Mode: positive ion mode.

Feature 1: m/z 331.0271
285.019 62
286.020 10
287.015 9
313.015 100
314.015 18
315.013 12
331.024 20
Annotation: Losses from the precursor: H2O to 313.015, CH2O2 to 285.019. Formula candidates: C8H15N2O8S2+ (score 0.12, explains 71%). Elutes at 7.8 min.

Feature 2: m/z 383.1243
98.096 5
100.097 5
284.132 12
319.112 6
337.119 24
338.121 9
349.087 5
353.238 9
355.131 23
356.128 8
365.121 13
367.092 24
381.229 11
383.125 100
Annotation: Losses from the precursor: CH2O2 to 337.119. Low-mass fragments fit 98.096 C6H12N+. Elutes at 8.6 min.

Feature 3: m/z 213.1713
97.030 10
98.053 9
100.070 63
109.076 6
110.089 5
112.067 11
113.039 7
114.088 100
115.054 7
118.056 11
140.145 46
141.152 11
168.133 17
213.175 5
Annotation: Low-mass fragments fit 140.145 C9H18N+. Elutes at 9.4 min.

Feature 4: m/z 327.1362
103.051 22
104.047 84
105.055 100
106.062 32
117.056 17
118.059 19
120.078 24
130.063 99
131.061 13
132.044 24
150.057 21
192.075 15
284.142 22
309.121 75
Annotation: Best ion formula, uncertain: C18H19N2O4+. Elutes at 9.4 min.
Assigned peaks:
103.051 C3H7N2O2+
105.055 C4H9O3+
117.056 C5H9O3+
131.061 C8H7N2+
132.044 C8H6NO+
150.057 C8H8NO2+

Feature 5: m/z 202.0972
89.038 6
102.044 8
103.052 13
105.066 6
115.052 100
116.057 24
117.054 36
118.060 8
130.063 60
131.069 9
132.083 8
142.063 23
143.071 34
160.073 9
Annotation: Best ion formula, uncertain: C11H12N3O+. This spectrum alone may not be enough to confirm it. Much of the strong signal is not assigned to this ion. Elutes at 6.9 min.

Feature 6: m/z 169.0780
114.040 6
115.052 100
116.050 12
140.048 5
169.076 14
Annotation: Composition C11H9N2+; not identified further. A better scan would help confirm this. Much of the strong signal is not assigned to this ion. Elutes at 6.5 min.

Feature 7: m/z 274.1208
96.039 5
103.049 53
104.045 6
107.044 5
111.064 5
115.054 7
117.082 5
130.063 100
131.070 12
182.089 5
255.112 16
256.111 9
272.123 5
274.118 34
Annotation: Best ion formula, uncertain: C14H16N3O3+. A better scan would help confirm this. Elutes at 6.1 min.
Assigned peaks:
103.049 C3H7N2O2+
107.044 C2H7N2O3+
115.054 C9H7+
131.070 C6H11O3+
274.118 precursor

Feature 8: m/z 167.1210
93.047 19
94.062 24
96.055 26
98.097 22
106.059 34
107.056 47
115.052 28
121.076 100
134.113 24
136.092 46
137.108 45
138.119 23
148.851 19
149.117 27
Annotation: No confident match or formula. Elutes at 7.3 min.

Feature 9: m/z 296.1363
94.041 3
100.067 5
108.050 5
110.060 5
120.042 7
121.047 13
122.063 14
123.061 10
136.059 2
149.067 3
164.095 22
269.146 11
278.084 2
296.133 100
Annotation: [M+H]+ of C12H17N5O4; best candidate, uncertain: N6,N6-Dimethyladenosine, CN(C)c1ncnc2c1ncn2C1OC(CO)C(O)C1O. Class: Purine nucleosides. Elutes at 4.7 min.
Structure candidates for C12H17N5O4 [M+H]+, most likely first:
N6,N6-Dimethyladenosine, CN(C)c1ncnc2c1ncn2C1OC(CO)C(O)C1O 58%
CN(C)c1ncnc2ncn(C3OC(CO)C(O)C3O)c12 10%
2-[6-(dimethylamino)purin-9-yl]oxane-3,4,5-triol, CN(C)c1ncnc2c1ncn2C1OCC(O)C(O)C1O 4%
none of these 28%
Assigned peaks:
94.041 C4H4N3+
110.060 C6H8NO+
296.133 precursor

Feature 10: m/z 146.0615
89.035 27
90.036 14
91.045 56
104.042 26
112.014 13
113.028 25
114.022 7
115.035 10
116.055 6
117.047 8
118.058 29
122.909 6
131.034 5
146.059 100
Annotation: Best ion formula, uncertain: C9H8NO+. A better scan would help confirm this. Much of the strong signal is not assigned to this ion. Elutes at 5.1 min.

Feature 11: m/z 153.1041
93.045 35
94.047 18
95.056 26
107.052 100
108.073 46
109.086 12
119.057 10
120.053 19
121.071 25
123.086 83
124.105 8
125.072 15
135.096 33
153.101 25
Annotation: Composition C8H13N2O+; not identified further. A better scan would help confirm this. Much of the strong signal is not assigned to this ion. Elutes at 6.3 min.

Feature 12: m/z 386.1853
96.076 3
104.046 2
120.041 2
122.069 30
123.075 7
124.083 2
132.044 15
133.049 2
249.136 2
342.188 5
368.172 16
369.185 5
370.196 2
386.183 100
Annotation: C19H24N5O4+; most likely C19H23N5O4 as [M+H]+. No structure assigned. Elutes at 8.3 min.
Assigned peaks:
132.044 C8H6NO+
249.136 C12H17N4O2+
368.172 C19H22N5O3+
386.183 precursor

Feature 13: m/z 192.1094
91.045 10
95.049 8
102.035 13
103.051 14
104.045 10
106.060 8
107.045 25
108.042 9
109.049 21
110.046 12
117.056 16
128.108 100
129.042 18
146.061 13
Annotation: No annotation. Elutes at 5.7 min.

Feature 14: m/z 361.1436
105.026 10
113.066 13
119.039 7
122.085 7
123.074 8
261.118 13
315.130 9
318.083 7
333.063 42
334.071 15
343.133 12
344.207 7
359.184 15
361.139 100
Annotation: Losses from the precursor: H2O to 343.133. Elutes at 5.8 min.

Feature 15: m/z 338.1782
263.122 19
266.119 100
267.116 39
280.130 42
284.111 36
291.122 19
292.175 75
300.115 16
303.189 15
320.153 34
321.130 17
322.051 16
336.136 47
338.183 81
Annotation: No confident match or formula. Elutes at 8.2 min.

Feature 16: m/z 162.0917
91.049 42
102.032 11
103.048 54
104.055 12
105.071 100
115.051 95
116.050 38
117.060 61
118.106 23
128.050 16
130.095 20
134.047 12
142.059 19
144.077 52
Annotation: C10H12NO+; most likely C10H11NO as [M+H]+. No structure assigned. Much of the strong signal is not assigned to this ion. Elutes at 10.7 min.

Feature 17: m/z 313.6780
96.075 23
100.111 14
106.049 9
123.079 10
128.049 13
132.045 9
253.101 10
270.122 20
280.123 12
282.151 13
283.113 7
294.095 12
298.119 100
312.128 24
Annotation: Low-mass fragments fit 106.049 C3H8NO3+, 100.111 C6H14N+. Elutes at 6.7 min.

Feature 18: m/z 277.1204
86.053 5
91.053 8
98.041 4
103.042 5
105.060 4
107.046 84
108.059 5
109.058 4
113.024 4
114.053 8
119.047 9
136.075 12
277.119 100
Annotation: Tentatively cyclo(3-Hydroxy-Pro-Tyr), O=C1NC(Cc2ccc(O)cc2)C(=O)N2CC(O)CC12 or a related isomer (C14H16N2O4, [M+H]+). Class: Carboxylic acids and derivatives. A better scan would help confirm this. Elutes at 4.3 min.
Structure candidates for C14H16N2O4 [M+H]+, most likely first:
cyclo(3-Hydroxy-Pro-Tyr), O=C1NC(Cc2ccc(O)cc2)C(=O)N2CC(O)CC12 39%
none of these 61%
Assigned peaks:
91.053 C7H7+
107.046 C2H7N2O3+
113.024 C5H5O3+
119.047 C3H7N2O3+
136.075 C8H10NO+
277.119 precursor

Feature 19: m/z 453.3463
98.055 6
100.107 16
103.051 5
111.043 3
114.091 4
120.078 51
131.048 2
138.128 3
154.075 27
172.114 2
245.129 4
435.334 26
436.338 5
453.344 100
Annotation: Losses from the precursor: H2O to 435.334. Formula candidates: C24H45N4O4+ (score 0.37, explains 81%). Elutes at 8.4 min.

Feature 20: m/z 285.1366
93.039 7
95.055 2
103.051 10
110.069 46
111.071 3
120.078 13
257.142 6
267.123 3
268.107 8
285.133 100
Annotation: Best ion formula, uncertain: C15H17N4O2+. Elutes at 4.4 min.

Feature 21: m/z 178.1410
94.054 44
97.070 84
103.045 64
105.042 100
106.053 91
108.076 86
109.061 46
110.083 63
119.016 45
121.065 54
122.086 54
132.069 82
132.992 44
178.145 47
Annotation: Not annotated. Elutes at 4.6 min.

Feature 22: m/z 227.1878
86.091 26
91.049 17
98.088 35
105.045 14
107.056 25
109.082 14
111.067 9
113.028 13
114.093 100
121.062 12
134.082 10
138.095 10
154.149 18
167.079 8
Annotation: No confident match or formula. Elutes at 10.9 min.

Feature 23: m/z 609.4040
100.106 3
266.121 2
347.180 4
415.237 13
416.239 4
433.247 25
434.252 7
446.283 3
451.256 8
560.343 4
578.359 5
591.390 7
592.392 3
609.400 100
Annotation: Losses from the precursor: H2O to 591.390, CH5N to 578.359. Elutes at 11.0 min.

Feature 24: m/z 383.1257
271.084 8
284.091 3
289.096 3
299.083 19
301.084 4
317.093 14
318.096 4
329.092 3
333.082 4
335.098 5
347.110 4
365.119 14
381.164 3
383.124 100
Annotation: Losses from the precursor: 3 H2O to 329.092. Formula candidates: C17H23N2O6S+ (score 0.09, explains 89%). Elutes at 7.4 min.

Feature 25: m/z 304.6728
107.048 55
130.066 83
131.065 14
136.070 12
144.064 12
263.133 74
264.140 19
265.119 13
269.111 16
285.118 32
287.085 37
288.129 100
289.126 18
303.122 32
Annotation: Not annotated. Elutes at 6.7 min.

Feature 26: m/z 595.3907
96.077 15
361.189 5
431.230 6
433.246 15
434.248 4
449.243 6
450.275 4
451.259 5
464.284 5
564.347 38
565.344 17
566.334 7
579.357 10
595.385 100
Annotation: Losses from the precursor: CH5N to 564.347. Elutes at 8.1 min.

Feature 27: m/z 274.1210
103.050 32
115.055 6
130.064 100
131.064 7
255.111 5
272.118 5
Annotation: C14H16N3O3+; most likely C14H15N3O3 as [M+H]+. No structure assigned. Elutes at 6.2 min.
Assigned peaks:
103.050 C3H7N2O2+
115.055 C9H7+

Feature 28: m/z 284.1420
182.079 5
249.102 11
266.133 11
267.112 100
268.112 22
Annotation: Likely metal adduct ion. Elutes at 6.5 min.

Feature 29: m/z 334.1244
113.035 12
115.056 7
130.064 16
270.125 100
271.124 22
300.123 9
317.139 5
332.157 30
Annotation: Formula candidates: C16H20N3O3S+ (score 0.19, explains 67%). Elutes at 6.2 min.

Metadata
Listed for the study as a whole: Salinispora, Pseudomonas stutzeri, Pseudomonas plecoglossicida, Bacillus velezensis
Instrument: micrOTOF-Q II
Preparation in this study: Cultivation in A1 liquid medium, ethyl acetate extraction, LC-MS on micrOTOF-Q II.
Study design: Marine bacterial isolates were grown in A1 liquid medium and extracted with ethyl acetate for molecular networking. The runs cover different isolates plus a medium control.
Material: culture extract
Extract: ethyl acetate
Medium: A1 liquid medium
Dataset: Dataset Creation from GNPS Molcular Networking - LOTE03
